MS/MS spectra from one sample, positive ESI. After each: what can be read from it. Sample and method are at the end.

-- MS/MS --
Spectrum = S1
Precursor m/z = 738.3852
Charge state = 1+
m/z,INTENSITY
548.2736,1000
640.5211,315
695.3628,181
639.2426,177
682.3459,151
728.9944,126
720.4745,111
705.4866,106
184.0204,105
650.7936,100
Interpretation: Tentatively Antioxidant TH-1790, Cc1cc(C(C)(C)C)c(O)c(C)c1Cn1c(=O)n(Cc2c(C)cc(C(C)(C)C)c(O)c2C)c(=O)n(Cc2c(C)cc(C(C)(C)C)c(O)c2C)c1=O (C42H57N3O6, [M+K]+). This ion alone may not settle the call. It comes off at 29.4 min.
Assigned peaks: 682.3459: C40H53KNO6+ loss of C2H4N2

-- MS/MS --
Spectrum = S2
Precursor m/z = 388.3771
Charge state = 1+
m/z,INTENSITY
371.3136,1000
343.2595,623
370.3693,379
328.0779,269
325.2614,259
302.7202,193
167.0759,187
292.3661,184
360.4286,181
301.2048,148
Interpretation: Ion formula probably C23H50NO3+. It comes off at 33.8 min.

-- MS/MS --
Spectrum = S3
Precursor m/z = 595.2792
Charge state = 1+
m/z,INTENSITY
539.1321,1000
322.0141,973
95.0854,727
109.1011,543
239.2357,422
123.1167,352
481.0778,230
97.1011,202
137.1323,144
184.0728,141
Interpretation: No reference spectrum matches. No formula scored well. Small ions: 137.1323 C10H17+, 123.1167 C9H15+, 109.1011 C8H13+, 97.1011 C7H13+, 95.0854 C7H11+. It comes off at 36.1 min.

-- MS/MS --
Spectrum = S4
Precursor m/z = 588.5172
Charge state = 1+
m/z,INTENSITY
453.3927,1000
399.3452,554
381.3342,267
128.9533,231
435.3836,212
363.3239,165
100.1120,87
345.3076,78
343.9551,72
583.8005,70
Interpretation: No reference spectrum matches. No formula scored well. Small ions: 100.1120 C6H14N+. It comes off at 36.6 min.

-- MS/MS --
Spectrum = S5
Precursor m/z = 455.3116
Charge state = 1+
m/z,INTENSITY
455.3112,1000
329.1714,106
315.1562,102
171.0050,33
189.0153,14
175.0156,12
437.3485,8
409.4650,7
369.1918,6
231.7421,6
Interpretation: Tentatively CC(C)CCCCCCCOC(=O)c1ccccc1C(=O)OCCCCCCC(C)C or a related isomer (C27H44O4, [M+Na]+). It comes off at 40.9 min.
Assigned peaks: 189.0153: C8H6NaO4+; 315.1562: C17H24NaO4+; 329.1714: C18H26NaO4+; 455.3112: C27H44NaO4+ precursor
Ranked candidates for C27H44O4 [M+Na]+: 2-O-decyl 1-O-nonyl benzene-1,2-dicarboxylate, CCCCCCCCCCOC(=O)c1ccccc1C(=O)OCCCCCCCCC: 30%; CC(C)CCCCCCCOC(=O)c1ccccc1C(=O)OCCCCCCC(C)C: 12%; 1-O-decyl 2-O-(7-methyloctyl) benzene-1,2-dicarboxylate, CCCCCCCCCCOC(=O)c1ccccc1C(=O)OCCCCCCC(C)C: 4%; 2-O-(8-methylnonyl) 1-O-nonyl benzene-1,2-dicarboxylate, CCCCCCCCCOC(=O)c1ccccc1C(=O)OCCCCCCCC(C)C: 3%; something else: 51%

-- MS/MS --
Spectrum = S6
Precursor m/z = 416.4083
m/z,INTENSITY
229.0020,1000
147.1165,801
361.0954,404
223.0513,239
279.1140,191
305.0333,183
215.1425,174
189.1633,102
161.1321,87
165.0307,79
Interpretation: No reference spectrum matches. No formula scored well. Small ions: 161.1321 C12H17+, 147.1165 C11H15+. It comes off at 42.7 min.

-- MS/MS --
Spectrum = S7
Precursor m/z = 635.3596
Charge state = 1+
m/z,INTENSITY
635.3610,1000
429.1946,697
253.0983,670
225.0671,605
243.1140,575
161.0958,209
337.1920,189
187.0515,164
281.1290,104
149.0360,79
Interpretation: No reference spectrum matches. Ranked ion formulas (unconfirmed): C35H57O6P2+ 0.29. It comes off at 46.5 min.

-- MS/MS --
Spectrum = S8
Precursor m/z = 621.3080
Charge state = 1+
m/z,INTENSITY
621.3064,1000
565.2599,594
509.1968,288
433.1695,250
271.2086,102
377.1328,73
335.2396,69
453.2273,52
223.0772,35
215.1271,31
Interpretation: Ion formula probably C33H51O7P2+. This scan alone may not settle the call. It comes off at 46.6 min.

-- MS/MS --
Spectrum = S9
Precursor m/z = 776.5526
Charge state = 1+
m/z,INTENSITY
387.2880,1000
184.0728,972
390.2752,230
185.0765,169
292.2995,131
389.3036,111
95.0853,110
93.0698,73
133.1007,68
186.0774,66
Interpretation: Ion formula probably C45H79NO7P+. This scan alone may not settle the call. It comes off at 55.4 min.
Assigned peaks: 93.0698: C7H9+; 95.0853: C7H11+; 133.1007: C10H13+; 184.0728: C5H15NO4P+; 292.2995: C20H38N+; 387.2880: C25H39O3+; 389.3036: C25H41O3+; 390.2752: C20H41NO4P+

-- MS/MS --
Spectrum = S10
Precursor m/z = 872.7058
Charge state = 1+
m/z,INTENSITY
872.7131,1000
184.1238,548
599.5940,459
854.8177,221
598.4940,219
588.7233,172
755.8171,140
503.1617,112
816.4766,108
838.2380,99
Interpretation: Ion formula probably C50H99NO8P+. It comes off at 65.6 min.

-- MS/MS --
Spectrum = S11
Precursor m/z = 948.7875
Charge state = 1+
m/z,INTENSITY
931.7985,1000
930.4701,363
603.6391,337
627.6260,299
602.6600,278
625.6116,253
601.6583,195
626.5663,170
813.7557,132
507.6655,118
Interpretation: Ion formula probably C61H104NO6+. What was isolated is the M+2 isotope of that ion. It comes off at 69.9 min.

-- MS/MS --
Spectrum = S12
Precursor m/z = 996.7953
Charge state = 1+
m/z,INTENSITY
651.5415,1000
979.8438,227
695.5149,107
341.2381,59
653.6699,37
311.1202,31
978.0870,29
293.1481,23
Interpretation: Ion formula probably C65H106NO6+. It comes off at 70.0 min.
Assigned peaks: 651.5415: C39H73NO6+•

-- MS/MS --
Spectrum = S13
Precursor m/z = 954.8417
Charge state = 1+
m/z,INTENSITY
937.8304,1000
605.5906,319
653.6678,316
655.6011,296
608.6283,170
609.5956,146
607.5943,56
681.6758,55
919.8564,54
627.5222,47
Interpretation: Ion formula probably C61H112NO6+. It comes off at 72.0 min.

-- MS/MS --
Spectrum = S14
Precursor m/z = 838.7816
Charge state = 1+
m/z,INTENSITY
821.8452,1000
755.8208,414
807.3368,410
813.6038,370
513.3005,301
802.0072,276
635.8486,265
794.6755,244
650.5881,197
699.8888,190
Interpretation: Ion formula probably C52H104NO6+. It comes off at 72.1 min.

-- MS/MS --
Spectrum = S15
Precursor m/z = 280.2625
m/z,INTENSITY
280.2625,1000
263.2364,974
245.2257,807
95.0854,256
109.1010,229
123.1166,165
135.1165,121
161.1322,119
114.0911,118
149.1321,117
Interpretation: Probably FA 18:2 amide, C18H33NO, as [M+H]+. It comes off at 85.4 min.
Assigned peaks: 95.0854: C7H11+; 109.1010: C8H13+; 114.0911: C6H12NO+; 123.1166: C9H15+; 135.1165: C10H15+; 149.1321: C11H17+; 245.2257: C18H29+ loss of H2O + NH3; 263.2364: C18H31O+ loss of NH3; 280.2625: C18H34NO+ precursor

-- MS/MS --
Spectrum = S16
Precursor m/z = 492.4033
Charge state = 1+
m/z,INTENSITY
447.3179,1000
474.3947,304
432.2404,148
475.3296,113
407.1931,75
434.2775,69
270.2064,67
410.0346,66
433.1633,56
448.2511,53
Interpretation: Ion formula probably C30H54NO4+. Some main peaks are unassigned, so the spectrum may be mixed. It comes off at 88.8 min.

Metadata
Organism or sample type: Mus musculus
Mass spectrometer: LTQ Orbitrap Velos
Study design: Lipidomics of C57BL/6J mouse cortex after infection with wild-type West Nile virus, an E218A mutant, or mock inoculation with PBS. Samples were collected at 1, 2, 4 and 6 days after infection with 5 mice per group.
Time: 1 days
Extract: MPLEx chloroform/methanol, lipid phase
Treatment: mock (PBS)
Strain: C57BL/6J
Material: brain cortex
Method: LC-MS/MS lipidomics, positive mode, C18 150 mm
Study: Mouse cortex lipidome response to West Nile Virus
Keywords: omics, lipidomics, WNV
Accession: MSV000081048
